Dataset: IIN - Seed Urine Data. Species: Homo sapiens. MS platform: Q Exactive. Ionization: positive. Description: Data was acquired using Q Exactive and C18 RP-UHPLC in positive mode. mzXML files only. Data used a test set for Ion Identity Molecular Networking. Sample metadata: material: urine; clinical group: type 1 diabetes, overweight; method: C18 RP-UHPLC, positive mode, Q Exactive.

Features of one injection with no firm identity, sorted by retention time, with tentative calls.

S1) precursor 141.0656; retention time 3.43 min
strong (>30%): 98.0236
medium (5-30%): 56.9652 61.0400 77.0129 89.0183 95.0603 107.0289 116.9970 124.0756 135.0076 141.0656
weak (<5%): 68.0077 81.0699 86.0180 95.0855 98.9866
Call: Likely formula C6H8N2O2 ([M+H]+, ion C6H9N2O2+).
Assigned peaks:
m/z 77.0129 C4HN2+ loss of C2H8O2
m/z 95.0603 C5H7N2+ loss of CH2O2
m/z 98.0236 C4H4NO2+ loss of C2H5N
m/z 141.0656 C6H9N2O2+ (precursor)

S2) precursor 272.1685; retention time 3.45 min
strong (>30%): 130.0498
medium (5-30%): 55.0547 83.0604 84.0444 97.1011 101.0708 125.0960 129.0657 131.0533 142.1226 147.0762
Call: Likely formula C13H22N2O4 ([M+H]+, ion C13H23N2O4+). Likely class: Carboxylic acids and derivatives. The selected precursor is its M+1 isotope peak.

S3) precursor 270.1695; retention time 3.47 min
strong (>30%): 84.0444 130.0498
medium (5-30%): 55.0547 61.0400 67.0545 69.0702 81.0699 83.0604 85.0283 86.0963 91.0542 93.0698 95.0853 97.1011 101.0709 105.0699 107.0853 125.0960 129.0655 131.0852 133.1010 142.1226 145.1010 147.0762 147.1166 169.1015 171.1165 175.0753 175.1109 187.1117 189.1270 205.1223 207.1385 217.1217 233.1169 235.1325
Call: Ion formula probably C14H24NO4+. This ion alone may not settle the call.
Assigned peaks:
m/z 55.0547 C4H7+
m/z 67.0545 C5H7+
m/z 69.0702 C5H9+
m/z 81.0699 C6H9+
m/z 85.0283 C4H5O2+
m/z 91.0542 C7H7+
m/z 93.0698 C7H9+
m/z 95.0853 C7H11+
m/z 97.1011 C7H13+
m/z 105.0699 C8H9+
m/z 107.0853 C8H11+
m/z 125.0960 C8H13O+
m/z 131.0852 C10H11+
m/z 133.1010 C10H13+
m/z 145.1010 C11H13+
m/z 147.1166 C11H15+
m/z 169.1015 C13H13+
m/z 171.1165 C13H15+ loss of CH9NO4
m/z 175.0753 C11H11O2+ loss of C3H13NO2
m/z 175.1109 C12H15O+ loss of C2H9NO3
m/z 187.1117 C13H15O+ loss of CH9NO3
m/z 189.1270 C13H17O+ loss of CH7NO3
m/z 205.1223 C13H17O2+ loss of CH7NO2
m/z 207.1385 C13H19O2+ loss of CH5NO2
m/z 217.1217 C14H17O2+ loss of 2 H2O + NH3
m/z 235.1325 C14H19O3+ loss of H2O + NH3

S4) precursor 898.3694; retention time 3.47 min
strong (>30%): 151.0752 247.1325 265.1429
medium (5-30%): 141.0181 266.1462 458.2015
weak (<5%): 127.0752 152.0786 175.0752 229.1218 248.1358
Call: Likely formula C21H28O10 ([2M+NH4]+, ion C42H60NO20+). This ion alone may not settle the call.
Assigned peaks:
m/z 141.0181 C6H5O4+
m/z 151.0752 C9H11O2+
m/z 175.0752 C11H11O2+
m/z 247.1325 C15H19O3+
m/z 265.1429 C15H21O4+
m/z 458.2015 C21H32NO10+

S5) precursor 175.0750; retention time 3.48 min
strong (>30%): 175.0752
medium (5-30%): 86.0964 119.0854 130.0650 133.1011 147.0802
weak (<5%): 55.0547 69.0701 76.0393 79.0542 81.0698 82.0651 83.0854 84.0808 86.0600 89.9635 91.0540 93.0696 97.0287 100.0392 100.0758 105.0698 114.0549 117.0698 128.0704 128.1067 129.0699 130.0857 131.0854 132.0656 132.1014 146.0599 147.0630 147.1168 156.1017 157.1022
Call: Precursor loses CO to 147.0802. Fragments with one fitting formula: 131.0854 C10H11+, 130.0650 C9H8N+, 129.0699 C10H9+, 128.1067 C7H14NO+, 119.0854 C9H11+, 117.0698 C9H9+, 105.0698 C8H9+, 100.0758 C5H10NO+, 97.0287 C5H5O2+, 93.0696 C7H9+, 91.0540 C7H7+, 86.0964 C5H12N+, 82.0651 C5H8N+, 81.0698 C6H9+, 69.0701 C5H9+. Commonly read as 130.0650 (indole methylene), 91.0540 (benzyl or tropylium), 86.0964 (leucine or isoleucine immonium), though other structures fit.

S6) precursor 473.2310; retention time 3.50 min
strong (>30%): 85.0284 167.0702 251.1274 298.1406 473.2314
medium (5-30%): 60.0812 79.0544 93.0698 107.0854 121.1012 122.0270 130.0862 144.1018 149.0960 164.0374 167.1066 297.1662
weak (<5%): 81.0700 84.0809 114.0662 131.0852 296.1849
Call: Ion formula probably C22H37N2O7S+.
Assigned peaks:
m/z 60.0812 C3H10N+
m/z 79.0544 C6H7+
m/z 84.0809 C5H10N+
m/z 85.0284 C4H5O2+
m/z 93.0698 C7H9+
m/z 107.0854 C8H11+
m/z 121.1012 C9H13+
m/z 122.0270 C3H8NO2S+
m/z 130.0862 C6H12NO2+
m/z 131.0852 C10H11+
m/z 144.1018 C7H14NO2+
m/z 149.0960 C10H13O+
m/z 164.0374 C5H10NO3S+
m/z 167.0702 C9H11O3+
m/z 167.1066 C10H15O2+
m/z 251.1274 C14H19O4+
m/z 296.1849 C16H26NO4+
m/z 298.1406 C15H22O6+•
m/z 473.2314 C22H37N2O7S+ (precursor)
Candidates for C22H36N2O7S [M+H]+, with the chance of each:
CCC=CCC=CC(CC(=O)OC(CC(=O)[O-])C[N+](C)(C)C)SCC(NC(C)=O)C(=O)O (in silico), p=13%
not listed, p=87%

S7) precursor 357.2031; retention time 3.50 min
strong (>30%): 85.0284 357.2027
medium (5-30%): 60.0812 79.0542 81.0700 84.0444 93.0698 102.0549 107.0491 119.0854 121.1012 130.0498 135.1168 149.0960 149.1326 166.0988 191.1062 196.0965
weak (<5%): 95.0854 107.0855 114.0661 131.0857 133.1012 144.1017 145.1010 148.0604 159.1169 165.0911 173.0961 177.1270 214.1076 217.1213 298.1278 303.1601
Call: Fragments with one fitting formula: 149.1326 C11H17+, 149.0960 C10H13O+, 135.1168 C10H15+, 130.0498 C5H8NO3+, 121.1012 C9H13+, 119.0854 C9H11+, 107.0491 C7H7O+, 102.0549 C4H8NO2+, 93.0698 C7H9+, 85.0284 C4H5O2+, 84.0444 C4H6NO+, 81.0700 C6H9+, 79.0542 C6H7+, 60.0812 C3H10N+. Commonly read as 85.0284 (the acylcarnitine marker), though other structures fit.

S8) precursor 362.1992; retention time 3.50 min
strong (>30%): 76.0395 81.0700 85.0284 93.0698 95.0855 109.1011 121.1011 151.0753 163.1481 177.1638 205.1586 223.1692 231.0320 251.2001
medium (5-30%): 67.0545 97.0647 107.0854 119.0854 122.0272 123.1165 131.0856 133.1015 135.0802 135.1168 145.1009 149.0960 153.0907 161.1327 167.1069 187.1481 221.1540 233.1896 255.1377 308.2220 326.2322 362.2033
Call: Likely formula C17H31NO5S ([M+H]+, ion C17H32NO5S+).
Assigned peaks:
m/z 67.0545 C5H7+
m/z 76.0395 C2H6NO2+
m/z 81.0700 C6H9+
m/z 85.0284 C4H5O2+
m/z 93.0698 C7H9+
m/z 95.0855 C7H11+
m/z 97.0647 C6H9O+
m/z 107.0854 C8H11+
m/z 109.1011 C8H13+
m/z 119.0854 C9H11+
m/z 121.1011 C9H13+
m/z 122.0272 C3H8NO2S+
m/z 123.1165 C9H15+
m/z 131.0856 C10H11+
m/z 133.1015 C10H13+
m/z 135.0802 C9H11O+
m/z 135.1168 C10H15+
m/z 145.1009 C11H13+
m/z 149.0960 C10H13O+
m/z 151.0753 C9H11O2+
m/z 153.0907 C9H13O2+
m/z 161.1327 C12H17+
m/z 163.1481 C12H19+
m/z 167.1069 C10H15O2+
m/z 177.1638 C13H21+
m/z 187.1481 C14H19+
m/z 205.1586 C14H21O+
m/z 221.1540 C14H21O2+
m/z 223.1692 C14H23O2+
m/z 233.1896 C16H25O+
m/z 251.2001 C16H27O2+
m/z 362.2033 C17H32NO5S+ (precursor)
